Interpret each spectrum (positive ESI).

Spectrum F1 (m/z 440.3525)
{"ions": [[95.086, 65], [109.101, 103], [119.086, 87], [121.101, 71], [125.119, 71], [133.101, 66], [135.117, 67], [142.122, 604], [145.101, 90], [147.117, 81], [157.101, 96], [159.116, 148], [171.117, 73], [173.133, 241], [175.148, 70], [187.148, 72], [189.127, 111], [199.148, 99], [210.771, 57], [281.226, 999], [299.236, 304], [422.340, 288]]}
Fragments with one fitting formula: 173.133 C13H17+, 171.117 C13H15+, 159.116 C12H15+, 157.101 C12H13+, 147.117 C11H15+, 145.101 C11H13+, 142.122 C8H16NO+, 135.117 C10H15+, 133.101 C10H13+, 121.101 C9H13+, 119.086 C9H11+, 109.101 C8H13+, 95.086 C7H11+. It comes off at 6.9 min.

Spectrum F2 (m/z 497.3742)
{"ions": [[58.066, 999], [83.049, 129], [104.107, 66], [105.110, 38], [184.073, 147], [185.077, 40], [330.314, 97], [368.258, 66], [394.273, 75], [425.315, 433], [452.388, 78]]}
Fragments with one fitting formula: 104.107 C5H14NO+, 83.049 C5H7O+. It comes off at 6.9 min.

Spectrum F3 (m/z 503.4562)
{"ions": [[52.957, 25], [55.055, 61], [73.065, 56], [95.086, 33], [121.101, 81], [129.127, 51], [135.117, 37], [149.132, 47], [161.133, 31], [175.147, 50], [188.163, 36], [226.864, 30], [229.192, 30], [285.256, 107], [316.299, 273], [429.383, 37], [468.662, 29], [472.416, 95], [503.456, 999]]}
Neutral losses: CH5N to 472.416. Fragments with one fitting formula: 161.133 C12H17+, 149.132 C11H17+, 135.117 C10H15+, 129.127 C8H17O+, 121.101 C9H13+, 95.086 C7H11+. It comes off at 6.9 min.

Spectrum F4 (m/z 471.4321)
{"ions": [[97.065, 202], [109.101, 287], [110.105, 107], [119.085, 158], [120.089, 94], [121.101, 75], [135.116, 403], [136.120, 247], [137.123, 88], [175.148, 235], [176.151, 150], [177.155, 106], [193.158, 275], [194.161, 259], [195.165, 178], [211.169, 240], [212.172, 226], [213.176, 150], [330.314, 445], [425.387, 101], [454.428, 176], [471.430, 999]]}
Fragments with one fitting formula: 135.116 C10H15+, 121.101 C9H13+, 119.085 C9H11+, 109.101 C8H13+, 97.065 C6H9O+. It comes off at 6.9 min.

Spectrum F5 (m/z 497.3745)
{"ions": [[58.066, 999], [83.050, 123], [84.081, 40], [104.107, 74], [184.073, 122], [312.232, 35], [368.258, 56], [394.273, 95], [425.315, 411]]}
Fragments with one fitting formula: 104.107 C5H14NO+, 83.050 C5H7O+. It comes off at 6.9 min.

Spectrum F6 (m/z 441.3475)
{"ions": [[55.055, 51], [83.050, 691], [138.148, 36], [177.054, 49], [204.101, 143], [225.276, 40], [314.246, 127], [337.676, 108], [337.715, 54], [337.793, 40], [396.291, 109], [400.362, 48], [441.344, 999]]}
Tentative formulas, best first: C28H45N2O2+ (33% of fragment height). Neutral losses: C2H7N to 396.291. Fragments with one fitting formula: 83.050 C5H7O+. It comes off at 6.9 min.

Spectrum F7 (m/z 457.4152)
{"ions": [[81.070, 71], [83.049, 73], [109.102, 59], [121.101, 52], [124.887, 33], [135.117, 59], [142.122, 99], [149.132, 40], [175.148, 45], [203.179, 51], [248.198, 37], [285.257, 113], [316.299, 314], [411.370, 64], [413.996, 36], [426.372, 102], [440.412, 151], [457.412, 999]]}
Likely formula C30H52N2O ([M+H]+, ion C30H53N2O+). Confidence 0.95. It comes off at 7.0 min.
Peak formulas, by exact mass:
m/z 457.412 C30H53N2O+ precursor
m/z 440.412 C30H52N2+•
m/z 426.372 C29H48NO+ (CH5N lost)
m/z 285.257 C21H33+
m/z 203.179 C15H23+
m/z 175.148 C13H19+
m/z 149.132 C11H17+
m/z 142.122 C8H16NO+
m/z 135.117 C10H15+
m/z 121.101 C9H13+
m/z 109.102 C8H13+
m/z 83.049 C5H7O+
m/z 81.070 C6H9+

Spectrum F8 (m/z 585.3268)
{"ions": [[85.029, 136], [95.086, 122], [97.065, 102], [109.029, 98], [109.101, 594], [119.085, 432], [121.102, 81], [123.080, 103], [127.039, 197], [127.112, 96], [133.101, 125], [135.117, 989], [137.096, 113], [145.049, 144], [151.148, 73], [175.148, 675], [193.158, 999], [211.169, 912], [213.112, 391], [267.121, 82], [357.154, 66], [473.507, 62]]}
Tentative formulas, best first: C30H49O11+ (97% of fragment height). Assuming C30H49O11+: assigned ions: 357.154 C17H25O8+, 213.112 C11H17O4+, 211.169 C13H23O2+, 193.158 C13H21O+, 175.148 C13H19+, 151.148 C11H19+, 145.049 C6H9O4+, 137.096 C9H13O+, 135.117 C10H15+, 133.101 C10H13+, 127.112 C8H15O+, 127.039 C6H7O3+, 123.080 C8H11O+, 121.102 C9H13+, 119.085 C9H11+, 109.101 C8H13+, 109.029 C6H5O2+, 97.065 C6H9O+, 95.086 C7H11+, 85.029 C4H5O2+. It comes off at 6.8 min.

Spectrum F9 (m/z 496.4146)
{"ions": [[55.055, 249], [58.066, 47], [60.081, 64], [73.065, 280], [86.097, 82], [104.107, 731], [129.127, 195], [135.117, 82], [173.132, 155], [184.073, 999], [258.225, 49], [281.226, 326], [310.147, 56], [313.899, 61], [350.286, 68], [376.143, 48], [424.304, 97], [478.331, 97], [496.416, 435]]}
Fragments with one fitting formula: 173.132 C13H17+, 135.117 C10H15+, 129.127 C8H17O+, 104.107 C5H14NO+, 86.097 C5H12N+. Often a marker: 104.107 (choline); isomers are possible. It comes off at 7.0 min.

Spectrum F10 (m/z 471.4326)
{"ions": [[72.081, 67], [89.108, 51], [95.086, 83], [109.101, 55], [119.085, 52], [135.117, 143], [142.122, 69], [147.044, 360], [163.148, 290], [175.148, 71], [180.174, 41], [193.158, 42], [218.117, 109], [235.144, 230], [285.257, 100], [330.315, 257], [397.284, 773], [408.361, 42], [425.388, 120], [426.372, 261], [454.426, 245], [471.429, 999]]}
Fragments with one fitting formula: 163.148 C12H19+, 142.122 C8H16NO+, 135.117 C10H15+, 119.085 C9H11+, 109.101 C8H13+, 95.086 C7H11+, 89.108 C4H13N2+. It comes off at 6.9 min.

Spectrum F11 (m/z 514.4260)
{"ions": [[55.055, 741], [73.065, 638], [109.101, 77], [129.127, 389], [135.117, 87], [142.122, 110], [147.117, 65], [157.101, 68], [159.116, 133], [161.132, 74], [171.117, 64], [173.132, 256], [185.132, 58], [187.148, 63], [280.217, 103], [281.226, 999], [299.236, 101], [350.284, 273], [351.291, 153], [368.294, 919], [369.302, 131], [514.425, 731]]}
Fragments with one fitting formula: 173.132 C13H17+, 171.117 C13H15+, 161.132 C12H17+, 159.116 C12H15+, 157.101 C12H13+, 147.117 C11H15+, 142.122 C8H16NO+, 135.117 C10H15+, 129.127 C8H17O+, 109.101 C8H13+. It comes off at 7.0 min.

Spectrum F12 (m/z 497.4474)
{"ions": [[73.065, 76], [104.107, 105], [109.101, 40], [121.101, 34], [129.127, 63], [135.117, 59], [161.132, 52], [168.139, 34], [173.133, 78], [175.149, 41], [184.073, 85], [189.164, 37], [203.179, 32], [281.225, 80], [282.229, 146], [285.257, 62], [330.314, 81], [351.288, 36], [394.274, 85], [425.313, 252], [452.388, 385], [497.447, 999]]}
Fragments with one fitting formula: 173.133 C13H17+, 161.132 C12H17+, 135.117 C10H15+, 129.127 C8H17O+, 121.101 C9H13+, 109.101 C8H13+, 104.107 C5H14NO+. Often a marker: 104.107 (choline); isomers are possible. It comes off at 7.0 min.

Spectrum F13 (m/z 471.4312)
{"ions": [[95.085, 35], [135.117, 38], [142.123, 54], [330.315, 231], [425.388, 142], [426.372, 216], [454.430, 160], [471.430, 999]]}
Likely formula C31H54N2O ([M+H]+, ion C31H55N2O+). Confidence 0.72. It comes off at 7.1 min.
Structure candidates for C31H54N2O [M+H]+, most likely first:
CC(=CC(=O)N(C)C1CCC2(C)C(CCC3C2CCC2(C)C3CCC2C(C)N(C)C)C1)C(C)C (0.37)
CC(C)C1CC[N+]([O-])=C1CC(C)C1CCC2C3CCC4CC(N(C)C)CCC4(C)C3CCC12C (in silico) (0.03)
something else (0.60)
Peak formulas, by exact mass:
m/z 471.430 C31H55N2O+ precursor
m/z 426.372 C29H48NO+ (C2H7N lost)
m/z 425.388 C29H49N2+ (C2H6O lost)
m/z 330.315 C23H40N+
m/z 142.123 C8H16NO+
m/z 135.117 C10H15+
m/z 95.085 C7H11+

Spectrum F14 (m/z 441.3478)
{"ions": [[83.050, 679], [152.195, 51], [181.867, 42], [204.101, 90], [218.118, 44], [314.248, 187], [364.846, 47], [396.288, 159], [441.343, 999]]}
Tentative formulas, best first: C28H45N2O2+ (52% of fragment height). Fragments with one fitting formula: 83.050 C5H7O+. It comes off at 7.0 min.

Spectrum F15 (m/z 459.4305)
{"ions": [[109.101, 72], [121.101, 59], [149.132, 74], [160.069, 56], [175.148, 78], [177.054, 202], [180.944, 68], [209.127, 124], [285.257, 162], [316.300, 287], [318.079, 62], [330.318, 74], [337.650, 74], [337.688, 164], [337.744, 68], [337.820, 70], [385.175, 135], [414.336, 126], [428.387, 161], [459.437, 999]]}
Fragments with one fitting formula: 149.132 C11H17+, 121.101 C9H13+, 109.101 C8H13+. It comes off at 6.9 min.

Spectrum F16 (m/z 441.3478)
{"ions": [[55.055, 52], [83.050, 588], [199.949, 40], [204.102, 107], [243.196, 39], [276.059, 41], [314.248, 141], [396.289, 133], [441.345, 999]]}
Tentative formulas, best first: C28H45N2O2+ (69% of fragment height). Neutral losses: C2H7N to 396.289. Fragments with one fitting formula: 83.050 C5H7O+. It comes off at 6.9 min.

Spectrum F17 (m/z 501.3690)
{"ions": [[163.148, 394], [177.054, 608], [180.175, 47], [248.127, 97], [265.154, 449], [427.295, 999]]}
Tentative formulas, best first: C30H49N2O4+ (74% of fragment height). Fragments with one fitting formula: 163.148 C12H19+. It comes off at 6.9 min.

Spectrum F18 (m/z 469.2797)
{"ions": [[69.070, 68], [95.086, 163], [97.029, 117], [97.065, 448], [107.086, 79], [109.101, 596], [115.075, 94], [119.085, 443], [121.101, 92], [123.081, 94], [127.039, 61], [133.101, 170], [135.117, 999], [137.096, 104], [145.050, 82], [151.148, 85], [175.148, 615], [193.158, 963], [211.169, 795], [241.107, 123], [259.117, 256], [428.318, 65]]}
Tentative formulas, best first: C25H41O8+ (97% of fragment height). Fragments with one fitting formula: 151.148 C11H19+, 145.050 C6H9O4+, 137.096 C9H13O+, 135.117 C10H15+, 133.101 C10H13+, 127.039 C6H7O3+, 123.081 C8H11O+, 121.101 C9H13+, 119.085 C9H11+, 115.075 C6H11O2+, 109.101 C8H13+, 107.086 C8H11+, 97.065 C6H9O+, 97.029 C5H5O2+, 95.086 C7H11+. It comes off at 6.8 min.

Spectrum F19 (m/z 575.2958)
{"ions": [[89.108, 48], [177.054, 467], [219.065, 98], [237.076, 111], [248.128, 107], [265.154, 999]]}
Tentative formulas, best first: C30H43N2O9+ (86% of fragment height). Assuming C30H43N2O9+: assigned ions: 265.154 C14H21N2O3+, 248.128 C14H18NO3+, 237.076 C12H13O5+, 219.065 C12H11O4+, 177.054 C10H9O3+, 89.108 C4H13N2+. It comes off at 7.0 min.

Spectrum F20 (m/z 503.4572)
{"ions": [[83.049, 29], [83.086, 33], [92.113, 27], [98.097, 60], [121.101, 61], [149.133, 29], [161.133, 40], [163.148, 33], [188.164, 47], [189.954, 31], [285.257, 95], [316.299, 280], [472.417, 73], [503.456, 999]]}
Fragments with one fitting formula: 163.148 C12H19+, 161.133 C12H17+, 149.133 C11H17+, 121.101 C9H13+, 98.097 C6H12N+, 83.086 C6H11+, 83.049 C5H7O+. It comes off at 7.0 min.

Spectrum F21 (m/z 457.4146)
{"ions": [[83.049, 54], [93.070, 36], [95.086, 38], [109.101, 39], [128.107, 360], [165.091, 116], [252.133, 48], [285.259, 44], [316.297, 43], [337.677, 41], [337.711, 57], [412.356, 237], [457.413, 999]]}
Composition C30H53N2O+; not identified further. It comes off at 6.9 min.

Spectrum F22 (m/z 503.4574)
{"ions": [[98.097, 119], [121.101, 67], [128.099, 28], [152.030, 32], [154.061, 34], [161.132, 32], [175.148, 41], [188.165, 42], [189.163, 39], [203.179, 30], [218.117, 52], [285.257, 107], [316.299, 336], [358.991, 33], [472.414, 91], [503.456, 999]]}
Tentative formulas, best first: C32H59N2O2+ (81% of fragment height). If right, neutral C32H58N2O2, [M+H]+. Assuming C32H59N2O2+: assigned ions: 472.414 C31H54NO2+, 316.299 C22H38N+, 285.257 C21H33+, 218.117 C13H16NO2+, 203.179 C15H23+, 189.163 C14H21+, 188.165 C10H22NO2+, 175.148 C13H19+, 161.132 C12H17+, 121.101 C9H13+, 98.097 C6H12N+. It comes off at 6.9 min.

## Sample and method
Source: Sarcococca ruscifolia
Mass spectrometer: Orbitrap Fusion
Sample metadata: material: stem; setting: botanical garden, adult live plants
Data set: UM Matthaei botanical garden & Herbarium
